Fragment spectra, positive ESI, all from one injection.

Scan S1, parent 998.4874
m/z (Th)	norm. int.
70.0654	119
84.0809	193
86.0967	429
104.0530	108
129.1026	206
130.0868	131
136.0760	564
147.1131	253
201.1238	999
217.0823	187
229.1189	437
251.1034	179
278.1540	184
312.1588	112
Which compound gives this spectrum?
Best ion formula, uncertain: C44H72N9O15S+. Class: Polypeptides. tR 197 s.
Fragment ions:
70.0654 C4H8N+
84.0809 C5H10N+
86.0967 C5H12N+
104.0530 C4H10NS+
129.1026 C6H13N2O+
130.0868 C6H12NO2+
136.0760 C8H10NO+
147.1131 C6H15N2O2+
201.1238 C9H17N2O3+

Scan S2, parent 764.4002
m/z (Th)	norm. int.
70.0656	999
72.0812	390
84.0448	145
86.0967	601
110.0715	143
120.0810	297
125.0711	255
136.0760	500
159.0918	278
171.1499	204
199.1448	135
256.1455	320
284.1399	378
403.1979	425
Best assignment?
Likely CC(C)C(N)C(=O)NC(C(=O)NC(Cc1ccc(O)cc1)C(=O)N1CCCC1C(=O)NC(Cc1c[nH]c2ccccc12)C(=O)NC(C(=O)O)C(C)O)C(C)C or a close isomer (C39H53N7O9, [M+H]+). Class: Polypeptides. tR 197 s.
Candidates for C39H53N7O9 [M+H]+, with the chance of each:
75% CC(C)C(N)C(=O)NC(C(=O)NC(Cc1ccc(O)cc1)C(=O)N1CCCC1C(=O)NC(Cc1c[nH]c2ccccc12)C(=O)NC(C(=O)O)C(C)O)C(C)C
25% not listed
Fragment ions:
70.0656 C4H8N+
72.0812 C4H10N+
84.0448 C4H6NO+
86.0967 C5H12N+
110.0715 C5H8N3+
120.0810 C8H10N+
125.0711 C6H9N2O+
136.0760 C8H10NO+
159.0918 C10H11N2+
171.1499 C9H19N2O+
199.1448 C10H19N2O2+
256.1455 C15H18N3O+
284.1399 C16H18N3O2+

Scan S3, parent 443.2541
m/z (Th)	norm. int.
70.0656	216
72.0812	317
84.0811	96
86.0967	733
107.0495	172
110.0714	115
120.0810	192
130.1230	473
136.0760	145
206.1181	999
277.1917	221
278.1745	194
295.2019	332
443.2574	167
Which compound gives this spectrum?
Likely formula C25H34N2O5 ([M+H]+, ion C25H35N2O5+). A better scan would help confirm this. tR 198 s.
Candidates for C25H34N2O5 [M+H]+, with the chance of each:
13% O=C(CCc1ccc(O)cc1)NCCCN(CCCCO)C(=O)CCc1ccc(O)cc1 (in silico)
87% not listed
Fragment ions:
70.0656 C4H8N+
72.0812 C4H10N+
84.0811 C5H10N+
86.0967 C5H12N+
107.0495 C7H7O+
120.0810 C8H10N+
130.1230 C7H16NO+
136.0760 C8H10NO+
206.1181 C12H16NO2+
277.1917 C16H25N2O2+
278.1745 C16H24NO3+
295.2019 C16H27N2O3+
443.2574 precursor

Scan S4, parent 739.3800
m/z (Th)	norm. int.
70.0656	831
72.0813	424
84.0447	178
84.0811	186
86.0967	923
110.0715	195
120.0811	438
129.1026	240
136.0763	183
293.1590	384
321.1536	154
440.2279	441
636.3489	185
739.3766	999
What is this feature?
By mass alone: 136.0763 C8H10NO+, 129.1026 C6H13N2O+, 120.0811 C8H10N+, 110.0715 C5H8N3+, 86.0967 C5H12N+, 84.0811 C5H10N+, 84.0447 C4H6NO+, 72.0813 C4H10N+, 70.0656 C4H8N+. Often a marker: 136.0763 (tyrosine immonium), 120.0811 (phenylalanine immonium), 110.0715 (histidine immonium); isomers are possible. tR 198 s.

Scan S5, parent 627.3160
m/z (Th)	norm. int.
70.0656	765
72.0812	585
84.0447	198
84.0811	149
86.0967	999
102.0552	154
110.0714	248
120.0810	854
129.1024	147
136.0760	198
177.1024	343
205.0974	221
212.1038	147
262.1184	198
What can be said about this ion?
By mass alone: 136.0760 C8H10NO+, 129.1024 C6H13N2O+, 120.0810 C8H10N+, 110.0714 C5H8N3+, 102.0552 C4H8NO2+, 86.0967 C5H12N+, 84.0811 C5H10N+, 84.0447 C4H6NO+, 72.0812 C4H10N+, 70.0656 C4H8N+. Often a marker: 136.0760 (tyrosine immonium), 120.0810 (phenylalanine immonium), 110.0714 (histidine immonium); isomers are possible. tR 198 s.

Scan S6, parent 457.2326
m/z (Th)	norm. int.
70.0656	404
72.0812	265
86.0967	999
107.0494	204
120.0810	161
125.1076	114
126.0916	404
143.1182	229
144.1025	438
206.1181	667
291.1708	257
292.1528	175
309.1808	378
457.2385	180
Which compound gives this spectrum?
By mass alone: 144.1025 C7H14NO2+, 143.1182 C7H15N2O+, 126.0916 C7H12NO+, 125.1076 C7H13N2+, 120.0810 C8H10N+, 107.0494 C7H7O+, 86.0967 C5H12N+, 72.0812 C4H10N+, 70.0656 C4H8N+. Often a marker: 120.0810 (phenylalanine immonium), 86.0967 (leucine or isoleucine immonium), 70.0656 (proline immonium); isomers are possible. tR 199 s.

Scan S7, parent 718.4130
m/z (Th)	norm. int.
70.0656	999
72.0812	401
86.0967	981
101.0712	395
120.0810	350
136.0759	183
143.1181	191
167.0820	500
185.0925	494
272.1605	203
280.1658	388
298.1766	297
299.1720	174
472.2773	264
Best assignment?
Likely formula C35H55N7O9 ([M+H]+, ion C35H56N7O9+). tR 199 s.
Fragment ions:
70.0656 C4H8N+
72.0812 C4H10N+
86.0967 C5H12N+
101.0712 C4H9N2O+
120.0810 C8H10N+
136.0759 C8H10NO+
143.1181 C7H15N2O+
167.0820 C8H11N2O2+
185.0925 C8H13N2O3+
272.1605 C12H22N3O4+
280.1658 C14H22N3O3+
298.1766 C14H24N3O4+
472.2773 C21H38N5O7+

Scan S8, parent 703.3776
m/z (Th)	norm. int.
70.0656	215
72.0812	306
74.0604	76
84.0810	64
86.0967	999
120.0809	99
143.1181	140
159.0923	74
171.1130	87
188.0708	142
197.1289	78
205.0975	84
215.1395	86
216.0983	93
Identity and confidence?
By mass alone: 171.1130 C8H15N2O2+, 159.0923 C10H11N2+, 143.1181 C7H15N2O+, 120.0809 C8H10N+, 86.0967 C5H12N+, 84.0810 C5H10N+, 74.0604 C3H8NO+, 72.0812 C4H10N+, 70.0656 C4H8N+. Often a marker: 86.0967 (leucine or isoleucine immonium), 70.0656 (proline immonium); isomers are possible. tR 200 s.

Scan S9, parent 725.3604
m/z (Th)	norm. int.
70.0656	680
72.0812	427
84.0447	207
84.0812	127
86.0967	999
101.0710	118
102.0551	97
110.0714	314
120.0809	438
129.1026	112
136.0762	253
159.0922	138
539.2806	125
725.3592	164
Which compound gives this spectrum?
By mass alone: 159.0922 C10H11N2+, 136.0762 C8H10NO+, 129.1026 C6H13N2O+, 120.0809 C8H10N+, 110.0714 C5H8N3+, 102.0551 C4H8NO2+, 101.0710 C4H9N2O+, 86.0967 C5H12N+, 84.0812 C5H10N+, 84.0447 C4H6NO+, 72.0812 C4H10N+, 70.0656 C4H8N+. Often a marker: 136.0762 (tyrosine immonium), 120.0809 (phenylalanine immonium), 110.0714 (histidine immonium); isomers are possible. tR 200 s.

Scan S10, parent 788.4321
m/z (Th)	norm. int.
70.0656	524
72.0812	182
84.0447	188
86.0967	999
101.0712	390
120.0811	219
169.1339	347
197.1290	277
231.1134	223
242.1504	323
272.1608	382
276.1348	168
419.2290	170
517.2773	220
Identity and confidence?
Likely formula C37H57N9O10 ([M+H]+, ion C37H58N9O10+). Class: Polypeptides. tR 201 s.
Fragment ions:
70.0656 C4H8N+
72.0812 C4H10N+
84.0447 C4H6NO+
86.0967 C5H12N+
101.0712 C4H9N2O+
120.0811 C8H10N+
169.1339 C9H17N2O+
197.1290 C10H17N2O2+
231.1134 C13H15N2O2+
242.1504 C11H20N3O3+
272.1608 C12H22N3O4+
276.1348 C14H18N3O3+

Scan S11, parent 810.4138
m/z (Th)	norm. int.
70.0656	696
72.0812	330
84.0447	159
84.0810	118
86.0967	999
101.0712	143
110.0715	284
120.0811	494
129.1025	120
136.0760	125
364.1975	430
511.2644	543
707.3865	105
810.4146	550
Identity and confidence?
Likely formula C37H57N9O10 ([M+Na]+, ion C37H57N9NaO10+). This ion alone may not settle the call. tR 201 s.
Fragment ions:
70.0656 C4H8N+
72.0812 C4H10N+
84.0447 C4H6NO+
84.0810 C5H10N+
86.0967 C5H12N+
101.0712 C4H9N2O+
110.0715 C5H8N3+
120.0811 C8H10N+
129.1025 C6H13N2O+
136.0760 C8H10NO+
810.4146 precursor

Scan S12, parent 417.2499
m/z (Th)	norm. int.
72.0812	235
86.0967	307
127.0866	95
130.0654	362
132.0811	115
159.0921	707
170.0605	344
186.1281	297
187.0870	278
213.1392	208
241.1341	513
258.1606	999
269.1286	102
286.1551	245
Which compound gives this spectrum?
Tentatively CCC(C)C(NC(=O)C(NC(=O)C(N)Cc1c[nH]c2ccccc12)C(C)C)C(=O)O or a related isomer (C22H32N4O4, [M+H]+). tR 202 s.
Candidates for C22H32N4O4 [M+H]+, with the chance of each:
37% CCC(C)C(NC(=O)C(NC(=O)C(N)Cc1c[nH]c2ccccc12)C(C)C)C(=O)O
17% CC(C)CC(NC(=O)C(NC(=O)C(N)Cc1c[nH]c2ccccc12)C(C)C)C(=O)O
46% not listed
Fragment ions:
72.0812 C4H10N+
86.0967 C5H12N+
127.0866 C6H11N2O+
130.0654 C9H8N+
132.0811 C9H10N+
159.0921 C10H11N2+
170.0605 C11H8NO+
186.1281 C13H16N+
187.0870 C11H11N2O+
213.1392 C14H17N2+
241.1341 C15H17N2O+
258.1606 C15H20N3O+
269.1286 C16H17N2O2+
286.1551 C16H20N3O2+

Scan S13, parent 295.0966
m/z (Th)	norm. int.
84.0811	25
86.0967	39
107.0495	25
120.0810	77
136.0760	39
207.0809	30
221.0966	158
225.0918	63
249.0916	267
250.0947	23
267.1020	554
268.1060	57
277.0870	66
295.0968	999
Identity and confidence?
Precursor loses H2O to 277.0870, CO to 267.1020, CH2O2 to 249.0916, C2H2O3 to 221.0966. By mass alone: 136.0760 C8H10NO+, 120.0810 C8H10N+, 86.0967 C5H12N+. Ranked ion formulas (unconfirmed): C10H19N2O6S+ (86% of fragment height). tR 202 s.

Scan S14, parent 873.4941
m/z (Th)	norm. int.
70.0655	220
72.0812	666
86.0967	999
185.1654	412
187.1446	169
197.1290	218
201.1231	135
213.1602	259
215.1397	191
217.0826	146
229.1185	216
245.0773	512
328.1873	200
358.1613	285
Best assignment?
Best ion formula, uncertain: C39H69N8O14+. tR 202 s.
Fragment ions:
70.0655 C4H8N+
72.0812 C4H10N+
86.0967 C5H12N+
185.1654 C10H21N2O+
187.1446 C9H19N2O2+
197.1290 C10H17N2O2+
201.1231 C9H17N2O3+
213.1602 C11H21N2O2+
215.1397 C10H19N2O3+
217.0826 C8H13N2O5+
229.1185 C10H17N2O4+
245.0773 C9H13N2O6+
328.1873 C15H26N3O5+

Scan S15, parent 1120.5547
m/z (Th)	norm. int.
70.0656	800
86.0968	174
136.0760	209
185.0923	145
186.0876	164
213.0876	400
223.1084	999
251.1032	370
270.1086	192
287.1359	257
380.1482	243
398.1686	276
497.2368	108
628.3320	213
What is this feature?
By mass alone: 136.0760 C8H10NO+, 86.0968 C5H12N+, 70.0656 C4H8N+. Often a marker: 136.0760 (tyrosine immonium), 86.0968 (leucine or isoleucine immonium), 70.0656 (proline immonium); isomers are possible. tR 204 s.

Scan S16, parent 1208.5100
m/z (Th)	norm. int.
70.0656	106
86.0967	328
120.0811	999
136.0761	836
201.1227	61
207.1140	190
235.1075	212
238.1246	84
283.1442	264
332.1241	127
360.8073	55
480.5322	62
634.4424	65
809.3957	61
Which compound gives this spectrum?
By mass alone: 136.0761 C8H10NO+, 120.0811 C8H10N+, 86.0967 C5H12N+, 70.0656 C4H8N+. Often a marker: 136.0761 (tyrosine immonium), 120.0811 (phenylalanine immonium), 86.0967 (leucine or isoleucine immonium); isomers are possible. tR 205 s.

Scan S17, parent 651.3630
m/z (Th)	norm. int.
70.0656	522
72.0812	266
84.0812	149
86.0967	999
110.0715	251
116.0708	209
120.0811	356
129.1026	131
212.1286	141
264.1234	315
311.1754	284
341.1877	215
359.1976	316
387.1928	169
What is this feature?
By mass alone: 129.1026 C6H13N2O+, 120.0811 C8H10N+, 116.0708 C5H10NO2+, 110.0715 C5H8N3+, 86.0967 C5H12N+, 84.0812 C5H10N+, 72.0812 C4H10N+, 70.0656 C4H8N+. Often a marker: 120.0811 (phenylalanine immonium), 110.0715 (histidine immonium), 86.0967 (leucine or isoleucine immonium); isomers are possible. tR 205 s.

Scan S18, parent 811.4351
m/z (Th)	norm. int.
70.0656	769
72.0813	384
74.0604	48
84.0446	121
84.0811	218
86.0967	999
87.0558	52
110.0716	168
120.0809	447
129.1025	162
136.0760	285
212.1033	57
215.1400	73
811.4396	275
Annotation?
Likely formula C38H60N8O10 ([M+Na]+, ion C38H60N8NaO10+). Class: Polypeptides. This ion alone may not settle the call. tR 210 s.
Fragment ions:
70.0656 C4H8N+
72.0813 C4H10N+
74.0604 C3H8NO+
84.0446 C4H6NO+
84.0811 C5H10N+
86.0967 C5H12N+
87.0558 C3H7N2O+
110.0716 C5H8N3+
120.0809 C8H10N+
129.1025 C6H13N2O+
136.0760 C8H10NO+
212.1033 C9H14N3O3+
215.1400 C10H19N2O3+
811.4396 precursor

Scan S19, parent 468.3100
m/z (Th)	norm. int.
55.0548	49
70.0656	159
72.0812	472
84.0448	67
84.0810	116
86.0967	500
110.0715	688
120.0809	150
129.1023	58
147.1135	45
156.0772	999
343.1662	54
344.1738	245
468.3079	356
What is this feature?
By mass alone: 156.0772 C6H10N3O2+, 129.1023 C6H13N2O+, 120.0809 C8H10N+, 110.0715 C5H8N3+, 86.0967 C5H12N+, 84.0810 C5H10N+, 84.0448 C4H6NO+, 72.0812 C4H10N+, 70.0656 C4H8N+. Often a marker: 120.0809 (phenylalanine immonium), 110.0715 (histidine immonium), 86.0967 (leucine or isoleucine immonium); isomers are possible. tR 212 s.

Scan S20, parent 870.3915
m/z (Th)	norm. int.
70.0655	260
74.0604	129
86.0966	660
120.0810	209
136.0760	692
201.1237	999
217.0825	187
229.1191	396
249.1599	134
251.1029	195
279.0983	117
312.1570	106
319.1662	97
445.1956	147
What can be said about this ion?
Best ion formula, uncertain: C38H60N7O14S+. tR 214 s.
Fragment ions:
70.0655 C4H8N+
74.0604 C3H8NO+
86.0966 C5H12N+
120.0810 C8H10N+
136.0760 C8H10NO+
201.1237 C9H17N2O3+
217.0825 C8H13N2O5+
229.1191 C10H17N2O4+
249.1599 C14H21N2O2+
251.1029 C12H15N2O4+
279.0983 C13H15N2O5+

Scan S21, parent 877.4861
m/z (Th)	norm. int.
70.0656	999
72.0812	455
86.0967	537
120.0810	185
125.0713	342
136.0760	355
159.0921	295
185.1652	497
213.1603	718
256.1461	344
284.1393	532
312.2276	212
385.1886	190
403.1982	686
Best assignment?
Likely Spinorphin, CC(C)CC(N)C(=O)NC(C(=O)NC(C(=O)NC(Cc1ccc(O)cc1)C(=O)N1CCCC1C(=O)NC(Cc1c[nH]c2ccccc12)C(=O)NC(C(=O)O)C(C)O)C(C)C)C(C)C or a close isomer (C45H64N8O10, [M+H]+). tR 215 s.
Candidates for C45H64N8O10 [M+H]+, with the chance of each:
72% Spinorphin, CC(C)CC(N)C(=O)NC(C(=O)NC(C(=O)NC(Cc1ccc(O)cc1)C(=O)N1CCCC1C(=O)NC(Cc1c[nH]c2ccccc12)C(=O)NC(C(=O)O)C(C)O)C(C)C)C(C)C
28% not listed
Fragment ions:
70.0656 C4H8N+
72.0812 C4H10N+
86.0967 C5H12N+
120.0810 C8H10N+
125.0713 C6H9N2O+
136.0760 C8H10NO+
159.0921 C10H11N2+
185.1652 C10H21N2O+
213.1603 C11H21N2O2+
284.1393 C16H18N3O2+

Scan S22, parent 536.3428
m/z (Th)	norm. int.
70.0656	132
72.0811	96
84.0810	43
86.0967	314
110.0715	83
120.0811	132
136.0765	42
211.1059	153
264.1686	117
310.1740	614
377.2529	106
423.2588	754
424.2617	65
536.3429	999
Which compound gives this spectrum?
Likely formula C25H47N5O6 ([M+Na]+, ion C25H47N5NaO6+). tR 216 s.
Fragment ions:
70.0656 C4H8N+
72.0811 C4H10N+
84.0810 C5H10N+
86.0967 C5H12N+
110.0715 C5H8N3+
120.0811 C8H10N+
136.0765 C8H10NO+
211.1059 C8H16N2NaO3+
264.1686 C12H23N3NaO2+
377.2529 C18H34N4NaO3+
423.2588 C19H36N4NaO5+
536.3429 precursor

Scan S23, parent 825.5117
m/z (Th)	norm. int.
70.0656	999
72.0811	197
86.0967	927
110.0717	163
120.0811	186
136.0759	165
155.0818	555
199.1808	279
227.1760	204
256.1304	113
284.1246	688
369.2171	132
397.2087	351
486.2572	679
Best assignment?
Best ion formula, uncertain: C39H69N8O11+. A better scan would help confirm this. tR 216 s.
Fragment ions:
70.0656 C4H8N+
72.0811 C4H10N+
86.0967 C5H12N+
110.0717 C5H8N3+
120.0811 C8H10N+
136.0759 C8H10NO+
155.0818 C7H11N2O2+
199.1808 C11H23N2O+
227.1760 C12H23N2O2+
284.1246 C12H18N3O5+
486.2572 C21H36N5O8+

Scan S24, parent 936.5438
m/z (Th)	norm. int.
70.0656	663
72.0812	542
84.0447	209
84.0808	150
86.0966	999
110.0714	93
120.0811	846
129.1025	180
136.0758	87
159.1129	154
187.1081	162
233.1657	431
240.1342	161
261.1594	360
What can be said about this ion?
Best ion formula, uncertain: C44H74N9O13+. This ion alone may not settle the call. tR 217 s.
Fragment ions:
70.0656 C4H8N+
72.0812 C4H10N+
84.0447 C4H6NO+
84.0808 C5H10N+
86.0966 C5H12N+
110.0714 C5H8N3+
120.0811 C8H10N+
129.1025 C6H13N2O+
136.0758 C8H10NO+
159.1129 C7H15N2O2+
187.1081 C8H15N2O3+
233.1657 C14H21N2O+
240.1342 C11H18N3O3+

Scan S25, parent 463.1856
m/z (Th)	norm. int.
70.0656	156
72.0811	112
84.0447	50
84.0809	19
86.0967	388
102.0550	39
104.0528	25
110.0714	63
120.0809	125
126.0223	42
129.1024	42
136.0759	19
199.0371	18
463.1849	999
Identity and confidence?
Tentatively Diferuloyl putrescine, COc1cc(C=CC(=O)NCCCCNC(=O)C=Cc2ccc(O)c(OC)c2)ccc1O (C24H28N2O6, [M+Na]+). tR 217 s.
Candidates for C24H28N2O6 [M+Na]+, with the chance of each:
66% Diferuloyl putrescine, COc1cc(C=CC(=O)NCCCCNC(=O)C=Cc2ccc(O)c(OC)c2)ccc1O
5% COc1ccc(C=CC(=O)NCCCCNC(=O)C=Cc2ccc(OC)c(O)c2)cc1O
29% not listed
Fragment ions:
70.0656 C4H8N+
72.0811 C4H10N+
84.0447 C4H6NO+
84.0809 C5H10N+
86.0967 C5H12N+
102.0550 C4H8NO2+
120.0809 C8H10N+
129.1024 C6H13N2O+
136.0759 C8H10NO+
199.0371 C10H8NaO3+
463.1849 precursor

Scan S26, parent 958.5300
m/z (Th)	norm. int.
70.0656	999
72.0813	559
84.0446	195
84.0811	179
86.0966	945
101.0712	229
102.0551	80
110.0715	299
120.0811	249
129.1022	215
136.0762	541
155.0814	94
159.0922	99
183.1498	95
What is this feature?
By mass alone: 159.0922 C10H11N2+, 136.0762 C8H10NO+, 120.0811 C8H10N+, 110.0715 C5H8N3+, 102.0551 C4H8NO2+, 101.0712 C4H9N2O+, 86.0966 C5H12N+, 84.0811 C5H10N+, 84.0446 C4H6NO+, 72.0813 C4H10N+, 70.0656 C4H8N+. Often a marker: 136.0762 (tyrosine immonium), 120.0811 (phenylalanine immonium), 110.0715 (histidine immonium); isomers are possible. tR 218 s.

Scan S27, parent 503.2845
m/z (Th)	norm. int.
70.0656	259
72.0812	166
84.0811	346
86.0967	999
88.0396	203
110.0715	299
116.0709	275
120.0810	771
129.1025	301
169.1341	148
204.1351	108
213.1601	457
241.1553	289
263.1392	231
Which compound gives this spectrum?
Likely formula C26H38N4O6 ([M+H]+, ion C26H39N4O6+). A better scan would help confirm this. tR 219 s.
Fragment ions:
70.0656 C4H8N+
72.0812 C4H10N+
84.0811 C5H10N+
86.0967 C5H12N+
88.0396 C3H6NO2+
110.0715 C5H8N3+
116.0709 C5H10NO2+
120.0810 C8H10N+
129.1025 C6H13N2O+
169.1341 C9H17N2O+
204.1351 C8H18N3O3+
213.1601 C11H21N2O2+
241.1553 C12H21N2O3+
263.1392 C14H19N2O3+

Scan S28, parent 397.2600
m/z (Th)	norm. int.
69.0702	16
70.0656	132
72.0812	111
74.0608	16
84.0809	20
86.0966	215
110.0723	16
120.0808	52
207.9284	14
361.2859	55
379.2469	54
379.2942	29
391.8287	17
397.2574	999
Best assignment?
Ranked ion formulas (unconfirmed): C23H33N4O2+ (62% of fragment height). The first would be C23H32N4O2 as [M+H]+. Assuming C23H33N4O2+: fragment formulas: 120.0808 C8H10N+, 110.0723 C5H8N3+, 86.0966 C5H12N+, 84.0809 C5H10N+, 74.0608 C3H8NO+, 72.0812 C4H10N+, 70.0656 C4H8N+, 69.0702 C5H9+. tR 219 s.

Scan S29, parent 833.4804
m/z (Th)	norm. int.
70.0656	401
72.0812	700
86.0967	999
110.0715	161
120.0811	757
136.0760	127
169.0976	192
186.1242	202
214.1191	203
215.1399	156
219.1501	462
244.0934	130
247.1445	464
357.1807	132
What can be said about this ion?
Likely formula C40H64N8O11 ([M+H]+, ion C40H65N8O11+). Class: Carboxylic acids and derivatives. tR 220 s.
Fragment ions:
70.0656 C4H8N+
72.0812 C4H10N+
86.0967 C5H12N+
110.0715 C5H8N3+
120.0811 C8H10N+
136.0760 C8H10NO+
169.0976 C8H13N2O2+
186.1242 C8H16N3O2+
214.1191 C9H16N3O3+
215.1399 C10H19N2O3+
219.1501 C13H19N2O+
244.0934 C9H14N3O5+
247.1445 C14H19N2O2+
357.1807 C20H25N2O4+

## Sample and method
Source: Mus musculus
Acquired on: Q Exactive
Method: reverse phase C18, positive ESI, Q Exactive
Material: caecum
Extract: methanol-water (1:1)
Project: ABX 3D Mouse Plates 1-16
